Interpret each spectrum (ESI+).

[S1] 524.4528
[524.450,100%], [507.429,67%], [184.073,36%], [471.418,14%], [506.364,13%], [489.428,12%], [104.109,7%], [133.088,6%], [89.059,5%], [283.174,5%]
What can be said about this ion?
Formula candidates: C32H59N3NaO+, score 0.80. If right, neutral C32H59N3O, [M+Na]+. If C32H59N3NaO+: peaks explained: 507.429 C32H56N2NaO+, 184.073 C10H11NNaO+. Precursor loses NH3 to 507.429. Observed at 217 s.

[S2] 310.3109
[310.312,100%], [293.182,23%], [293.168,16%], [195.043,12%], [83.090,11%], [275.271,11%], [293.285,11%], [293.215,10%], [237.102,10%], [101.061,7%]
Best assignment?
Tentative composition C20H40NO+. This scan alone may not settle the call. Observed at 222 s.

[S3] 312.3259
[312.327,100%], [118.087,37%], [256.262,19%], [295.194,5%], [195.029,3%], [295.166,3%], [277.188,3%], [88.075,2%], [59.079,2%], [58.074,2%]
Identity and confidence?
Fragments with one fitting formula: 88.075 C4H10NO+. Observed at 228 s.

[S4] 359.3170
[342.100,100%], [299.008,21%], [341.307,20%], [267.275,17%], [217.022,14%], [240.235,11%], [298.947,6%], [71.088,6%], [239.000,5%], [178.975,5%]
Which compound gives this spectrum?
Tentative composition C21H43O4+. This scan alone may not settle the call. Much of the strong signal is not assigned to this ion. Observed at 228 s.

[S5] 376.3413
[341.305,100%] = C21H41O3+ (H2O + NH3 lost), [359.321,33%], [256.962,32%], [267.269,16%] = C18H35O+ (C3H11NO3 lost), [359.303,16%], [285.278,11%] = C18H37O2+ (C3H9NO2 lost), [315.991,10%], [376.338,8%], [57.072,7%], [98.970,7%]
Identity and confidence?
Tentative composition C21H46NO4+. Another ion of the same compound would help confirm this. (p = 0.88). Observed at 228 s.

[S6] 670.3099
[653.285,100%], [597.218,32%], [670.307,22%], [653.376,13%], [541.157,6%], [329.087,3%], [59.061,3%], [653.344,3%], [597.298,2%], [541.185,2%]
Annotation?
Formula candidates: C36H43F3N3O6+, score 0.11. Precursor loses NH3 to 653.285. Observed at 229 s.

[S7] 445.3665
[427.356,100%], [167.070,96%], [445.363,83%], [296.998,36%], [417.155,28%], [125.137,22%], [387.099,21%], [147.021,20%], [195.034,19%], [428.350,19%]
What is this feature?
Precursor loses H2O to 427.356. Observed at 230 s.

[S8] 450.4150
[347.317,100%] = C20H43O4+ (C5H13NO lost), [450.410,42%], [433.389,23%] = C25H53O5+ (NH3 lost), [151.097,15%] = C6H15O4+, [59.063,12%], [89.060,10%], [341.061,4%], [281.053,4%], [433.213,4%], [133.084,3%]
Identity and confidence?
Tentative composition C25H56NO5+. (p = 0.61). Observed at 233 s.

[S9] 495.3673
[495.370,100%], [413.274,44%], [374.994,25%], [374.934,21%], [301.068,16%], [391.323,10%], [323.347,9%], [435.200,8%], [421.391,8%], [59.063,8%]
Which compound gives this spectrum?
Tentative composition C29H51O6+. Another ion of the same compound would help confirm this. Observed at 236 s.

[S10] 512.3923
[512.393,100%] = precursor, [421.365,84%], [495.370,79%] = C29H51O6+ (NH3 lost), [477.356,57%] = C29H49O5+ (H2O + NH3 lost), [379.358,50%] = C25H47O2+ (C4H7NO4 lost), [467.370,48%], [335.331,20%] = C23H43O+ (C6H11NO5 lost), [449.352,20%] = C27H47NO4+•, [449.372,20%], [431.355,18%] = C28H47O3+ (CH7NO3 lost)
Identity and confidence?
Tentative composition C29H54NO6+. This scan alone may not settle the call. (p = 0.89). Observed at 236 s.

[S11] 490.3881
[490.387,100%] = precursor, [100.113,63%] = C6H14N+, [455.343,12%], [391.308,9%] = C24H41NO3+•, [393.325,7%] = C24H43NO3+•, [430.243,5%], [296.293,5%], [237.082,3%], [83.084,3%], [196.039,3%]
Annotation?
Tentative composition C30H52NO4+. (p = 0.51). Observed at 242 s.

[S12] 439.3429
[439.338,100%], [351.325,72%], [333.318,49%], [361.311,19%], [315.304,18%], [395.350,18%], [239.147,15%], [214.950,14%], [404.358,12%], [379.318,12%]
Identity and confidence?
Formula candidates: C26H47O5+, score 0.37. Observed at 243 s.

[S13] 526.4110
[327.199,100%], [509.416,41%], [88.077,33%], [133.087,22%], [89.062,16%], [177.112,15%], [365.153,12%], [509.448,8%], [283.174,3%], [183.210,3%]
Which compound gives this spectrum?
Fragments with one fitting formula: 133.087 C6H13O3+, 88.077 C4H10NO+. Observed at 247 s.

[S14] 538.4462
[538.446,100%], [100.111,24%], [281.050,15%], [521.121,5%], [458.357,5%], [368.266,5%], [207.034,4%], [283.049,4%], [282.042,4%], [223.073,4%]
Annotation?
Fragments with one fitting formula: 100.111 C6H14N+. Observed at 247 s.

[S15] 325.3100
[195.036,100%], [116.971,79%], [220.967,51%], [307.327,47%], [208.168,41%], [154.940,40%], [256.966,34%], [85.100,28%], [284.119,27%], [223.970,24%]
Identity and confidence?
Tentative composition C21H41O2+. This scan alone may not settle the call. Observed at 248 s.

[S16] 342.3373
[325.311,100%] = C21H41O2+ (NH3 lost), [307.294,17%], [289.284,8%], [255.234,8%] = C16H31O2+ (C5H13N lost), [71.086,8%] = C5H11+, [139.109,8%], [153.127,8%] = C10H17O+ (C11H27NO lost), [241.218,7%] = C15H29O2+ (C6H15N lost), [269.248,7%] = C17H33O2+ (C4H11N lost), [199.167,7%]
What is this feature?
Tentative composition C21H44NO2+. (p = 0.85). Observed at 248 s.

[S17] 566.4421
[369.351,100%] = C27H45+ (C6H15NO6 lost), [566.443,49%] = precursor, [479.373,41%] = C29H51O5+ (C4H9NO lost), [372.061,25%], [195.037,13%], [371.054,13%], [419.354,8%] = C27H47O3+ (C6H13NO3 lost), [196.041,5%], [549.469,4%], [161.131,4%]
Annotation?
Tentative composition C33H60NO6+. Class: Steroids and steroid derivatives. (p = 0.63). Observed at 255 s.
Candidates for C33H56O6 [M+NH4]+, with the chance of each: cholesteryl galactoside, CC(C)CCCC(C)C1CCC2C3CC=C4CC(OC5OC(CO)C(O)C(O)C5O)CCC4(C)C3CCC12C: 0.39; CC(C)CCCC(C)C1CCC2C3CC=C4CC(OC5C(O)OC(CO)C(O)C5O)CCC4(C)C3CCC12C: 0.05; CCC(C)CCC(C)C1CCC2C3CC=C4CC(OC5OC(CO)C(O)C(O)C5O)CCC4(C)C3CCC12C: 0.03; none of these: 0.53

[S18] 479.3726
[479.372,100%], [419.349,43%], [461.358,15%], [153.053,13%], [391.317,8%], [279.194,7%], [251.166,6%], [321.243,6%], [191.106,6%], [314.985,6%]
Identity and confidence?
The ion is C29H51O5+. This scan alone may not settle the call. Observed at 256 s.

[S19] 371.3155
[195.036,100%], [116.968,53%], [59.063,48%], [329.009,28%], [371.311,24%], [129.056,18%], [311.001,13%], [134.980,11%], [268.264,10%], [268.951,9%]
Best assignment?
Tentative composition C22H43O4+. This spectrum alone may not be enough to confirm it. Much of the strong signal is not assigned to this ion. Observed at 259 s.

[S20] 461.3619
[419.352,100%] = C27H47O3+ (C2H2O lost), [461.364,44%] = precursor, [443.349,13%], [383.327,9%], [443.374,7%], [139.039,7%] = C7H7O3+, [195.034,6%], [426.319,5%], [155.071,5%] = C8H11O3+, [153.053,4%]
What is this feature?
The ion is C29H49O4+. This scan alone may not settle the call. (p = 0.92). Observed at 266 s.

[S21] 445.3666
[428.364,100%] = C29H48O2+•, [427.357,58%] = C29H47O2+ (H2O lost), [165.092,30%] = C10H13O2+, [167.071,27%] = C9H11O3+, [427.383,24%], [203.106,22%] = C13H15O2+, [221.117,22%] = C13H17O3+, [340.987,17%], [296.985,15%], [417.332,15%]
Annotation?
Tentative composition C29H49O3+. (p = 0.89). Observed at 272 s.

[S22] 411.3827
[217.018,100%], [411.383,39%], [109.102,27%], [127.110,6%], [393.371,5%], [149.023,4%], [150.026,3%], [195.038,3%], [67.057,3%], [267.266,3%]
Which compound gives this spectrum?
Tentative composition C26H51O3+. Much of the strong signal is not assigned to this ion. Observed at 277 s.

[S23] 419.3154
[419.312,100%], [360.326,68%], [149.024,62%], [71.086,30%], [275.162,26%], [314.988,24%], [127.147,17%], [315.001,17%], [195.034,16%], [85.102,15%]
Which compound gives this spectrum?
Fragments with one fitting formula: 85.102 C6H13+, 71.086 C5H11+. Observed at 277 s.

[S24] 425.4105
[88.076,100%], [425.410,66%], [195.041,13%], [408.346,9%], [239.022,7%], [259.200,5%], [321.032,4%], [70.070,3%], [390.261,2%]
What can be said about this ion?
Formula candidates: C26H53N2O2+, score 0.31. Fragments with one fitting formula: 88.076 C4H10NO+. Observed at 277 s.

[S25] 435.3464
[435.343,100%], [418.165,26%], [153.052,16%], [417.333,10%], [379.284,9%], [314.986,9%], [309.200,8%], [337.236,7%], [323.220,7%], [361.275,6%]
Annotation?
Precursor loses C4H8 to 379.284. Observed at 278 s.

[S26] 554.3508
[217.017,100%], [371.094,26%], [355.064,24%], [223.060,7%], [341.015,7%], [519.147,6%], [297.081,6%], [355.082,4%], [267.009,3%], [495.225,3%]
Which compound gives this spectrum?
Formula candidates: C30H52NO6S+, score 0.11. Observed at 278 s.

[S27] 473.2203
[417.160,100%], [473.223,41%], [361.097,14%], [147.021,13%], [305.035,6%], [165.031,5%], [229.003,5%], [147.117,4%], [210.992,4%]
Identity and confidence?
Formula candidates: C23H39O6P2+, score 0.11. Precursor loses C4H8 to 417.160. Observed at 284 s.

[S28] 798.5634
[798.566,100%] = precursor, [780.554,26%] = C44H79NO8P+ (H2O lost), [184.072,21%], [780.595,4%], [700.557,3%] = C43H74NO6+ (CH7O3P lost), [738.239,3%], [621.308,2%], [780.497,1%], [178.144,1%] = C8H20NO3+, [623.293,1%]
Best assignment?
Likely formula C44H80NO9P ([M+H]+, ion C44H81NO9P+). This scan alone may not settle the call. (p = 0.73). Observed at 288 s.

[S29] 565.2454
[565.248,100%] = precursor, [509.186,76%] = C25H35O7P2+ (C4H8 lost), [453.120,21%], [223.052,20%], [279.115,10%] = C15H20O3P+, [335.176,7%], [397.058,5%] = C17H19O7P2+ (C12H24 lost), [271.205,4%] = C19H27O+, [215.143,3%], [297.125,2%]
What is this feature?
Tentative composition C29H43O7P2+. (p = 0.58). Observed at 289 s.

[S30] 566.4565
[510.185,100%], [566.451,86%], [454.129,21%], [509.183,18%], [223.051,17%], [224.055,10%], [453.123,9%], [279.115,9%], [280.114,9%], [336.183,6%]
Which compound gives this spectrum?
Tentative composition C30H65NO6P+. Observed at 289 s.

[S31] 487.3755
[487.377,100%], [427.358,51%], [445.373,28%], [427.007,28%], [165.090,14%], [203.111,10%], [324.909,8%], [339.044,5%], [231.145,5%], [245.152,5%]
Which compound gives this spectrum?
Tentative composition C31H51O4+. Observed at 295 s.

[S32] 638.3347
[621.311,100%] = C33H51O7P2+ (NH3 lost), [509.187,29%] = C25H35O7P2+ (C8H19N lost), [565.249,22%] = C29H43O7P2+ (C4H11N lost), [638.338,16%] = precursor, [453.124,8%] = C21H27O7P2+ (C12H27N lost), [335.178,6%], [279.115,5%] = C15H20O3P+, [223.052,4%], [271.206,3%]
What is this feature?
Tentative composition C33H54NO7P2+. (p = 0.59). Observed at 296 s.
Candidates for C33H50O7P2 [M+NH4]+, with the chance of each: CC(C)(C)c1ccc(OP2OCC3(CO2)COP(=O)(Oc2ccc(C(C)(C)C)cc2C(C)(C)C)OC3)c(C(C)(C)C)c1: 0.39; none of these: 0.61

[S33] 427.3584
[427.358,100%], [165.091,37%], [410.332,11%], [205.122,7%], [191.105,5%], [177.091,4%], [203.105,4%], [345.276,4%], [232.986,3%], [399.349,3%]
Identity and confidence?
Precursor loses NH3 to 410.332. Observed at 298 s.

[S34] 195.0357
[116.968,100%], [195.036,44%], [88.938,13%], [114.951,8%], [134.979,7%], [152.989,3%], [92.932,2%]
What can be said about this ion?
Likely inorganic or metal-containing ion. (p = 0.80). Observed at 300 s.

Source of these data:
Species: Homo sapiens
Study design: Plasma from patients with treatment-resistant depression undergoing electroconvulsive therapy was profiled by untargeted LC-MS. Samples were taken before the first ECT treatment and about 3 weeks later, before the tenth treatment, to look for biomarkers of treatment response.
Method: QTOF positive mode
Time: about 3 weeks, before tenth ECT
Treatment: electroconvulsive therapy
Clinical group: treatment-resistant depression
Material: blood plasma
Data set: Metabolomics Workbench ST000775 - GNPS - Michigan Biomarkers for Refractory Depression (Bluebird) metabolomics pilot study
Tags: Metabolomics Workbench, ST000775, MS analysis
